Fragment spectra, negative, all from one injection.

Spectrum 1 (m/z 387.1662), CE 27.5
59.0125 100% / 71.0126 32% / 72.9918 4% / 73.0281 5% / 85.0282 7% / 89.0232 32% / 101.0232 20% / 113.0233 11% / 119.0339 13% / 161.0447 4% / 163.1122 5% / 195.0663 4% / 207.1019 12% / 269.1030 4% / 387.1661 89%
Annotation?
Best ion formula, uncertain: C18H27O9-. The call may need more than this one scan.

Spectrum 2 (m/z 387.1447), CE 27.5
59.0125 22% / 80.9640 9% / 137.0238 10% <C7H5O3-> / 138.0313 11% / 148.0520 9% / 149.0597 9% / 153.0546 25% / 159.0443 16% / 160.0521 20% / 165.0191 9% <C8H5O4-> / 177.0549 100% / 178.0627 26% / 187.0394 13% <C11H7O3-> / 188.0474 16% <C11H8O3-•> / 191.0706 29% <C11H11O3-> / 203.0708 75% <C12H11O3-> / 206.0579 20% <C11H10O4-•> / 221.0815 80% <C12H13O4-> / 224.0687 24% <C11H12O5-•> / 357.1345 9% <C20H21O6- (CH2O lost)> / 369.1342 23% <C21H21O6- (H2O lost)> / 387.1497 25% <C21H23O7- (precursor)>
Identity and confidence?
Ion C21H23O7-, likely [M-H]- of C21H24O7; structure open.

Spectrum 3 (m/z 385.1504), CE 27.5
57.0332 4% / 59.0125 42% / 71.0126 32% / 73.0282 7% / 85.0284 7% / 89.0232 18% / 101.0232 20% / 113.0234 16% / 119.0337 5% / 120.0567 4% / 133.1010 3% / 135.1170 20% / 161.0444 4% / 161.0964 23% <C11H13O-> / 179.1070 100% <C11H15O2-> / 180.1102 8% / 203.1074 6% <C13H15O2-> / 205.1226 4% / 223.0972 49% <C12H15O4-> / 223.1303 7% / 224.0999 4% / 253.1443 16% <C14H21O4->
Identity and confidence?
Best ion formula, uncertain: C18H25O9-. The call may need more than this one scan.
Candidates for C16H22O7 [M+CH3COO]-, with the chance of each: 11% Eugenyl glucoside, C=CCc1ccc(OC2OC(CO)C(O)C(O)C2O)c(OC)c1; 89% something else

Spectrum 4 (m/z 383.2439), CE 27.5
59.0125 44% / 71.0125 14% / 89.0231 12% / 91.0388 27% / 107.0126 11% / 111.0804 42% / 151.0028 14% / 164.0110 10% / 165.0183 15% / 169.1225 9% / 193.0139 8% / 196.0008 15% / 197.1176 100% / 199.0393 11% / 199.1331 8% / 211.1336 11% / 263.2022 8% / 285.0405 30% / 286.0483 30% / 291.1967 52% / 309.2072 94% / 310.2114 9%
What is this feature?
Ion formula C21H35O6-; adduct and structure open.

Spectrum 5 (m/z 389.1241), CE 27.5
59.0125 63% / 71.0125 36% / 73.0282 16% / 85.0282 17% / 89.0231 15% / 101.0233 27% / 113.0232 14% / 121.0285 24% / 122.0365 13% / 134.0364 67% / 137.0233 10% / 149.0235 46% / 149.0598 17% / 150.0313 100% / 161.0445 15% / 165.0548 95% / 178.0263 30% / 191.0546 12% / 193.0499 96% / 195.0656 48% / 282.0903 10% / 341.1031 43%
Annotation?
Low-mass fragments fit 150.0313 C6H4N3O2-, 122.0365 C5H4N3O-.

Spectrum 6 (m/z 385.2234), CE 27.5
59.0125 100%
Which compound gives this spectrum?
Best ion formula, uncertain: C20H33O7-.

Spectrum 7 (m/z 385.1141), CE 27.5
59.0125 11% / 71.0126 6% / 89.0232 4% / 121.0283 8% / 135.0443 5% / 149.0235 51% / 152.0104 6% / 163.0391 9% / 164.0470 29% / 165.0185 3% / 169.0495 3% / 175.0027 10% / 179.0707 12% <C10H11O3-> / 190.0264 26% <C10H6O4-•> / 193.0137 24% <C9H5O5-> / 205.0499 35% <C11H9O4-> / 208.0371 31% <C10H8O5-•> / 223.0607 100% <C11H11O5-> / 224.0645 7% / 385.1130 3% <C17H21O10- (precursor)>
Best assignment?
Best ion formula, uncertain: C17H21O10-. The call may need more than this one scan.

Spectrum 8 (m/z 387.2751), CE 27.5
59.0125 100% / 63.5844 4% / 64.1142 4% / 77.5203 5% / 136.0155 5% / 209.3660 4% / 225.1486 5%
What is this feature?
Ion C21H39O6-, likely [M-H]- of C21H40O6; structure open.

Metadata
Study organism: Liriodendron chinense
Acquired on: Q Exactive
Project: Reference metabolome of Liriodendron chinense, several tissues, redundant spectra removed
